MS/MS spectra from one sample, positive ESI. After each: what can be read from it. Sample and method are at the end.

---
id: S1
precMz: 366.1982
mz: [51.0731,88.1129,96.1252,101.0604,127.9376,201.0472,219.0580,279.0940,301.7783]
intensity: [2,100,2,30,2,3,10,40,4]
Small ions: 101.0604 C5H9O2+, 88.1129 C5H14N+. RT = 0.6 min Collision energy 40.

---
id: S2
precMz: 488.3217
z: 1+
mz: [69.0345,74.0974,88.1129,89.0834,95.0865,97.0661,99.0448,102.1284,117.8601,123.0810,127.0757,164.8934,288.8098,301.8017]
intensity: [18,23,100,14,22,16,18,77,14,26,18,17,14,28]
Candidate ion formulas, none certain: C25H46NO8+ (65% of fragment height). If C25H46NO8+: peaks explained: 127.0757 C7H11O2+, 123.0810 C8H11O+, 99.0448 C5H7O2+, 97.0661 C6H9O+, 95.0865 C7H11+, 69.0345 C4H5O+. The spectrum may be mixed. RT = 0.6 min Collision energy 40.

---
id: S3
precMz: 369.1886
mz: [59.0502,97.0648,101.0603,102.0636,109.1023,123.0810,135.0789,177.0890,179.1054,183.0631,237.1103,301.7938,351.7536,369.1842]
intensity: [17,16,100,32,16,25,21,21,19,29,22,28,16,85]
Small ions: 123.0810 C8H11O+, 109.1023 C8H13+, 101.0603 C5H9O2+. RT = 0.6 min Collision energy 40.

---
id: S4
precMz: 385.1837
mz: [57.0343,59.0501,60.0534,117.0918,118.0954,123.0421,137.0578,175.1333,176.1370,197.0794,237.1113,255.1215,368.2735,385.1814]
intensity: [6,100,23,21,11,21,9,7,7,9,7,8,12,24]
C17H30NaO8+; most likely C17H30O8 as [M+Na]+. No structure assigned. The spectrum may be mixed. RT = 0.6 min Collision energy 40.
Annotated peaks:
  57.0343 = C3H5O+
  59.0501 = C3H7O+
  117.0918 = C6H13O2+
  123.0421 = C5H8NaO2+
  137.0578 = C6H10NaO2+
  175.1333 = C9H19O3+
  197.0794 = C8H14NaO4+
  237.1113 = C11H18NaO4+
  255.1215 = C11H20NaO5+
  385.1814 = precursor

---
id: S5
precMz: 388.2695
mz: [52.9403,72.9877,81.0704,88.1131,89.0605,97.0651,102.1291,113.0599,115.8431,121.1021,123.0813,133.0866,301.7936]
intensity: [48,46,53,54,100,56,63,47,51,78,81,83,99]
Best ion formula, uncertain: C20H38NO6+. RT = 0.6 min Collision energy 40.
Annotated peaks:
  81.0704 = C6H9+
  88.1131 = C5H14N+
  89.0605 = C4H9O2+
  97.0651 = C6H9O+
  102.1291 = C6H16N+
  113.0599 = C6H9O2+
  121.1021 = C9H13+
  123.0813 = C8H11O+
  133.0866 = C6H13O3+

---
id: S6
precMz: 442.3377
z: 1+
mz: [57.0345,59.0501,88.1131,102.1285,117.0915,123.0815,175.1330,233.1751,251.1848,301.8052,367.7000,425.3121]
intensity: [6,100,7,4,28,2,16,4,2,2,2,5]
[M+NH4]+ of C21H44O8, probably PPG (7), CC(O)COC(C)COC(C)COC(C)COC(C)COC(C)COC(C)CO. Class: Organooxygen compounds. RT = 0.6 min Collision energy 40.
Structure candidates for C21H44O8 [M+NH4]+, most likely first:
  0.84 PPG (7), CC(O)COC(C)COC(C)COC(C)COC(C)COC(C)COC(C)CO
  0.03 CC(O)COCC(C)OCC(C)OCC(C)OCC(C)OCC(C)OCC(C)O
  0.13 not listed
Annotated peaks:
  57.0345 = C3H5O+
  59.0501 = C3H7O+
  117.0915 = C6H13O2+

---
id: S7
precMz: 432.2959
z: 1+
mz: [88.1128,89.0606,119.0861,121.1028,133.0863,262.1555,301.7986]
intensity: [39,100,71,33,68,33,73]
Best ion formula, uncertain: C22H42NO7+. The spectrum may be mixed. RT = 0.7 min Collision energy 40.
Annotated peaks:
  88.1128 = C5H14N+
  89.0606 = C4H9O2+
  119.0861 = C9H11+
  121.1028 = C9H13+
  133.0863 = C6H13O3+

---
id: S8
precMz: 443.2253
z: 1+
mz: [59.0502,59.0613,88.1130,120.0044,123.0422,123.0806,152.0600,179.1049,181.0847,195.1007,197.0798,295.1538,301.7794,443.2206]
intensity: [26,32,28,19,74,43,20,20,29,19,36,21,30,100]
Small ions: 88.1130 C5H14N+, 59.0613 C2H7N2+. RT = 0.6 min Collision energy 40.

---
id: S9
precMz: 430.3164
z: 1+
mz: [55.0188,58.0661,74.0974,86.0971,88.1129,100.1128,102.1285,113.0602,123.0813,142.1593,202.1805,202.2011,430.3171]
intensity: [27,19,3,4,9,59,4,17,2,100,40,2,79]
Small ions: 113.0602 C6H9O2+, 100.1128 C6H14N+, 88.1129 C5H14N+. RT = 0.6 min Collision energy 40.

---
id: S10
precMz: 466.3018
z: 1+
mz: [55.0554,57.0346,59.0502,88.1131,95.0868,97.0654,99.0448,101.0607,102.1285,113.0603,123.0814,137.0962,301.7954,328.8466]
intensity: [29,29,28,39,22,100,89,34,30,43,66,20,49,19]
Candidate ion formulas, none certain: C22H44NO9+ (56% of fragment height). If C22H44NO9+: assigned ions: 137.0962 C9H13O+, 123.0814 C8H11O+, 113.0603 C6H9O2+, 101.0607 C5H9O2+, 99.0448 C5H7O2+, 97.0654 C6H9O+, 95.0868 C7H11+, 59.0502 C3H7O+, 57.0346 C3H5O+, 55.0554 C4H7+. RT = 0.6 min Collision energy 40.

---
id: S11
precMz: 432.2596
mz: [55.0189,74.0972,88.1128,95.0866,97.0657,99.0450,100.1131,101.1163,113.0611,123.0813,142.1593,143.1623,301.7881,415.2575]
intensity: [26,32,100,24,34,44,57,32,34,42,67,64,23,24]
Best ion formula, uncertain: C21H38NO8+. The spectrum may be mixed. RT = 0.6 min Collision energy 40.
Annotated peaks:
  55.0189 = C3H3O+
  74.0972 = C4H12N+
  88.1128 = C5H14N+
  95.0866 = C7H11+
  97.0657 = C6H9O+
  99.0450 = C5H7O2+
  100.1131 = C6H14N+
  113.0611 = C6H9O2+
  123.0813 = C8H11O+
  142.1593 = C9H20N+

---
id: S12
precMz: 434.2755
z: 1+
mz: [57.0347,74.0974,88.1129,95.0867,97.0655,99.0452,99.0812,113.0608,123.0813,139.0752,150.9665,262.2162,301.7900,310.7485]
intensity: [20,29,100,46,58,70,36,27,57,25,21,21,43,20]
Candidate ion formulas, none certain: C21H40NO8+ (63% of fragment height). If C21H40NO8+: main product ions: 123.0813 C8H11O+, 113.0608 C6H9O2+, 99.0812 C6H11O+, 99.0452 C5H7O2+, 97.0655 C6H9O+, 95.0867 C7H11+, 88.1129 C5H14N+, 74.0974 C4H12N+, 57.0347 C3H5O+. The spectrum may be mixed. RT = 0.6 min Collision energy 40.

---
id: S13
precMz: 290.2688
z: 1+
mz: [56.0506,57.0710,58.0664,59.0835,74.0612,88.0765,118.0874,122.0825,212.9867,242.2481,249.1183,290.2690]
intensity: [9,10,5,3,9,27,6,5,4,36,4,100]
Small ions: 122.0825 C4H12NO3+, 118.0874 C5H12NO2+, 88.0765 C4H10NO+. RT = 0.8 min Collision energy 40.

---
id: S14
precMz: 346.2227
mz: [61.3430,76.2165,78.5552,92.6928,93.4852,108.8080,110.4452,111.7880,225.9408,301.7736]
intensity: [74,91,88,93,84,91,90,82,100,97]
Best ion formula, uncertain: C17H32NO6+. A better scan would help confirm this. Some main peaks are unassigned, so the spectrum may be mixed. RT = 0.7 min Collision energy 40.

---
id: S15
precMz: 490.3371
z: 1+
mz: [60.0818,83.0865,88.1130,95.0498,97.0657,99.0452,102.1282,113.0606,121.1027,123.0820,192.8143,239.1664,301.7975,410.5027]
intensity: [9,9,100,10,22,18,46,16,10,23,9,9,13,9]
Small ions: 113.0606 C6H9O2+, 102.1282 C6H16N+, 99.0452 C5H7O2+, 97.0657 C6H9O+, 95.0498 C6H7O+, 88.1130 C5H14N+, 83.0865 C6H11+. The spectrum may be mixed. RT = 0.6 min Collision energy 40.

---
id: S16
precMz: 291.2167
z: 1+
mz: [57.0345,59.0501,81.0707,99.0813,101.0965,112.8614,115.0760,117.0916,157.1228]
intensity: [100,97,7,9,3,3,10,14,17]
Tentatively C=CCOCC(C)OCC(C)OCC(C)OCC(C)O or a related isomer (C15H30O5, [M+H]+). RT = 0.6 min Collision energy 40.
Structure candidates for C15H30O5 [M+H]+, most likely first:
  0.40 C=CCOCC(C)OCC(C)OCC(C)OCC(C)O
  0.18 2-[2-[2-(2-prop-2-enoxypropoxy)propoxy]propoxy]propan-1-ol, C=CCOC(C)COC(C)COC(C)COC(C)CO
  0.42 not listed
Annotated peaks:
  57.0345 = C3H5O+
  59.0501 = C3H7O+
  81.0707 = C6H9+
  99.0813 = C6H11O+
  115.0760 = C6H11O2+
  117.0916 = C6H13O2+
  157.1228 = C9H17O2+

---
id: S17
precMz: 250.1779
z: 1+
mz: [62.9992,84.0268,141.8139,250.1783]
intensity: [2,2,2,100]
Ion formula C13H25NNaO2+; adduct and structure open. This ion alone may not settle the call. RT = 0.6 min Collision energy 40.

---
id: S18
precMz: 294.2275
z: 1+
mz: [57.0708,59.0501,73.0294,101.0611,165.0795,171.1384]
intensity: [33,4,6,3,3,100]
C14H32NO5+; most likely C14H28O5 as [M+NH4]+. No structure assigned. Some main peaks are unassigned, so the spectrum may be mixed. RT = 0.7 min Collision energy 40.

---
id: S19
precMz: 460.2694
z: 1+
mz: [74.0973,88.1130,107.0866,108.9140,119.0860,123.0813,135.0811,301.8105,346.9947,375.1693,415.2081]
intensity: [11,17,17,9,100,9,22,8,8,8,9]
Best ion formula, uncertain: C26H38NO6+. A better scan would help confirm this. The spectrum may be mixed. RT = 0.7 min Collision energy 40.
Annotated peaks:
  107.0866 = C8H11+
  119.0860 = C9H11+
  123.0813 = C8H11O+
  135.0811 = C9H11O+

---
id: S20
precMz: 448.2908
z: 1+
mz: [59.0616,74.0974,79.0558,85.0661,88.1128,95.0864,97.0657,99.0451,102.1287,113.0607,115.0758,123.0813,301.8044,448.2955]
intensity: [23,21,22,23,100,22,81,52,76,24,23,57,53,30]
Best ion formula, uncertain: C22H42NO8+. RT = 0.6 min Collision energy 40.
Annotated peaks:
  85.0661 = C5H9O+
  95.0864 = C7H11+
  97.0657 = C6H9O+
  99.0451 = C5H7O2+
  113.0607 = C6H9O2+
  115.0758 = C6H11O2+
  123.0813 = C8H11O+
  448.2955 = precursor

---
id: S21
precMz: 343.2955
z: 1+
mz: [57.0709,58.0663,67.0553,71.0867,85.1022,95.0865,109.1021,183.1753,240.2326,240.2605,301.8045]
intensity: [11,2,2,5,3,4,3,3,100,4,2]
Ion formula C19H39N2O3+; adduct and structure open. RT = 0.7 min Collision energy 40.

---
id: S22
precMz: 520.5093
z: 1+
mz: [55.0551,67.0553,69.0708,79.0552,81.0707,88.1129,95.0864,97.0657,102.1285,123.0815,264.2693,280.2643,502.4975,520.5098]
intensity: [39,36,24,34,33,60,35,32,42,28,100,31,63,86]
Ion formula C34H66NO2+; adduct and structure open. The spectrum may be mixed. RT = 0.6 min Collision energy 40.
Annotated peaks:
  55.0551 = C4H7+
  67.0553 = C5H7+
  69.0708 = C5H9+
  79.0552 = C6H7+
  81.0707 = C6H9+
  88.1129 = C5H14N+
  95.0864 = C7H11+
  97.0657 = C6H9O+
  102.1285 = C6H16N+
  123.0815 = C8H11O+
  520.5098 = precursor

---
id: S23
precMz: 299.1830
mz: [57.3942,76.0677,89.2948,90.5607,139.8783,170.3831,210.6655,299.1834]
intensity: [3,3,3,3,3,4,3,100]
Ion formula C14H28NaO5+; adduct and structure open. This ion alone may not settle the call. RT = 0.7 min Collision energy 40.

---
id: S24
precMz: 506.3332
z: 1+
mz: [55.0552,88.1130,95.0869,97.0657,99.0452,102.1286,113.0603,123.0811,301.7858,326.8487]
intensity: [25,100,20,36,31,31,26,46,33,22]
Candidate ion formulas, none certain: C25H48NO9+ (66% of fragment height). If C25H48NO9+: peaks explained: 123.0811 C8H11O+, 113.0603 C6H9O2+, 102.1286 C6H16N+, 99.0452 C5H7O2+, 97.0657 C6H9O+, 95.0869 C7H11+, 88.1130 C5H14N+, 55.0552 C4H7+. RT = 0.7 min Collision energy 40.

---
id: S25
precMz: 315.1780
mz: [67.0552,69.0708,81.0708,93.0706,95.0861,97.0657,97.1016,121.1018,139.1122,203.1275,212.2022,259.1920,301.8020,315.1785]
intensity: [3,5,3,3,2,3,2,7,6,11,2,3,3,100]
C14H28NaO6+; most likely C14H28O6 as [M+Na]+. No structure assigned. This ion alone may not settle the call. RT = 0.6 min Collision energy 40.
Annotated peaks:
  67.0552 = C5H7+
  69.0708 = C5H9+
  81.0708 = C6H9+
  93.0706 = C7H9+
  95.0861 = C7H11+
  97.0657 = C6H9O+
  97.1016 = C7H13+
  121.1018 = C9H13+
  139.1122 = C9H15O+
  315.1785 = precursor

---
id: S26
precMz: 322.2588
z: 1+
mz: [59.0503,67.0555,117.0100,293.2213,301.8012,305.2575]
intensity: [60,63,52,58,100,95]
Ion formula C16H36NO5+; adduct and structure open. Class: Organooxygen compounds. A better scan would help confirm this. RT = 0.7 min Collision energy 40.
Annotated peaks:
  59.0503 = C3H7O+
  67.0555 = C5H7+

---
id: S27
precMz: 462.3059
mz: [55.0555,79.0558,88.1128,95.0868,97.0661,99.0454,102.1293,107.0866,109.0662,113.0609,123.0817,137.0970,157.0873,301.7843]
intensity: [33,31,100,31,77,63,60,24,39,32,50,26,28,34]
Small ions: 157.0873 C8H13O3+, 137.0970 C9H13O+, 123.0817 C8H11O+, 113.0609 C6H9O2+, 107.0866 C8H11+, 88.1128 C5H14N+. The spectrum may be mixed. RT = 0.6 min Collision energy 40.

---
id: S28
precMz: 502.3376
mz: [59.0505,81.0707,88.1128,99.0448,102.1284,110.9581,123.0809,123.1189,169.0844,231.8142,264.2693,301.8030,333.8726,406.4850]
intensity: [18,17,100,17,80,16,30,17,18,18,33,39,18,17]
Small ions: 123.0809 C8H11O+, 102.1284 C6H16N+, 99.0448 C5H7O2+, 88.1128 C5H14N+, 81.0707 C6H9+. The spectrum may be mixed. RT = 0.7 min Collision energy 40.

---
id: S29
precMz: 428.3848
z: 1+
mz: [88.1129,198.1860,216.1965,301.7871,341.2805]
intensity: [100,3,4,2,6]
Candidate ion formulas, none certain: C24H50N3O3+ (71% of fragment height). Top candidate: [M+H]+ of C24H49N3O3. If C24H50N3O3+: fragment formulas: 216.1965 C12H26NO2+, 88.1129 C5H14N+. RT = 0.7 min Collision energy 40.

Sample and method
Instrument: Thermo Q Exactive HF hybrid Orbitrap
This injection: run type: blank
Dataset: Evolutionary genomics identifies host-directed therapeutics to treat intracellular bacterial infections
